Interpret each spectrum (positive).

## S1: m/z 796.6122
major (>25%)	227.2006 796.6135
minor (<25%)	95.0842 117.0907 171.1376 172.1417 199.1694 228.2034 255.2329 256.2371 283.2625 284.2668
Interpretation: Likely formula C42H82O12 ([M+NH4]+, ion C42H86NO12+). Retention 8.4 min.

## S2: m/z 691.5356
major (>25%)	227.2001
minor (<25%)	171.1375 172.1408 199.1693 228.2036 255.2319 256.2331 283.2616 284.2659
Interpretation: Best ion formula, uncertain: C38H75O10+. Another ion of the same compound would help confirm this. Retention 8.5 min.
Peaks:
  171.1375 C10H19O2+
  199.1693 C12H23O2+
  227.2001 C14H27O2+
  283.2616 C18H35O2+

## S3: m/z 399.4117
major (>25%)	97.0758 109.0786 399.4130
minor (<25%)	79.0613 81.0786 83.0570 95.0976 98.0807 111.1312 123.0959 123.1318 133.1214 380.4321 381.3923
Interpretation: Small ions: 133.1214 C7H17O2+, 97.0758 C5H9N2+. Retention 9.1 min.

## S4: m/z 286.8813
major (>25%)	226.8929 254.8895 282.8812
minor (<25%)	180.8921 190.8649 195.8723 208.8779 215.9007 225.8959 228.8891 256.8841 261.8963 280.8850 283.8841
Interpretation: Likely inorganic or metal-containing ion. Retention 10.2 min.

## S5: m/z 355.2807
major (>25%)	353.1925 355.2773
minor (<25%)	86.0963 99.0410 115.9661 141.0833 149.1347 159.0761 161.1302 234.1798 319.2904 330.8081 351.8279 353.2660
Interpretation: Small ions: 86.0963 C5H12N+. Often a marker: 86.0963 (leucine or isoleucine immonium); isomers are possible. Retention 12.0 min.

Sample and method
Source: Homo sapiens
Instrument: maXis
Material: feces (swab extract)
Extract: 90% ethanol
Title: AMG 500 09202016
